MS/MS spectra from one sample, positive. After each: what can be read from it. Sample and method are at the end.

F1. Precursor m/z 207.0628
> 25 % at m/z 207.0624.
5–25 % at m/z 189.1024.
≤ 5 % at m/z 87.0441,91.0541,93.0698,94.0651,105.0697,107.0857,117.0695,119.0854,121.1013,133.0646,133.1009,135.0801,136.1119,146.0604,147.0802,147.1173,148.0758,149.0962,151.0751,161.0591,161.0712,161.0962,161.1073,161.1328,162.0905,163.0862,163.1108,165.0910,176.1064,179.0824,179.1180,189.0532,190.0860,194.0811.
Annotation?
Best ion formula, uncertain: C9H12NaO4+. Another ion of the same compound would help confirm this. RT = 165 s

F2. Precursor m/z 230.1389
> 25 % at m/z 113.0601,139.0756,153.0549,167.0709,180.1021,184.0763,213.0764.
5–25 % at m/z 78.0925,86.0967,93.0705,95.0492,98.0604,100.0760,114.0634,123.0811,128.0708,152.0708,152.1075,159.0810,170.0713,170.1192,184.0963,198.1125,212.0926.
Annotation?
Losses from the precursor: CH4O to 198.1125, C2H6O to 184.0963, C3H9NO2 to 139.0756. Fragments with one fitting formula: 170.0713 C10H8N3+, 152.1075 C9H14NO+, 139.0756 C8H11O2+, 128.0708 C6H10NO2+, 113.0601 C6H9O2+, 100.0760 C5H10NO+, 98.0604 C5H8NO+, 95.0492 C6H7O+, 86.0967 C5H12N+. RT = 163 s

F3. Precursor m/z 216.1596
> 25 % at m/z 95.0493 [C6H7O+],99.0442 [C5H7O2+],110.0601 [C6H8NO+],152.0796,153.0914 [C9H13O2+ (loss of C2H9NO)],154.0862 [C8H12NO2+ (loss of C3H10O)],181.0861,198.0914.
5–25 % at m/z 95.0857 [C7H11+],97.0651 [C6H9O+],110.0672,121.0647 [C8H9O+ (loss of C3H13NO2)],123.0803 [C8H11O+ (loss of C3H11NO2)],124.0760,138.0915 [C8H12NO+ (loss of C3H10O2)],157.0868 [C8H13O3+ (loss of C3H9N)],163.0755,167.1028,171.1019 [C9H15O3+ (loss of C2H7N)],180.0745,193.0652.
Identity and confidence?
Best ion formula, uncertain: C11H22NO3+. Estimated probability 0.83. RT = 196 s

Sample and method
Source given for the study: environmental samples
Instrument: Q Exactive
Run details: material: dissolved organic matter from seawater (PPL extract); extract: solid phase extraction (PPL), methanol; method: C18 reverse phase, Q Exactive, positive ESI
Project: Lab ETNP 2017 and 2018
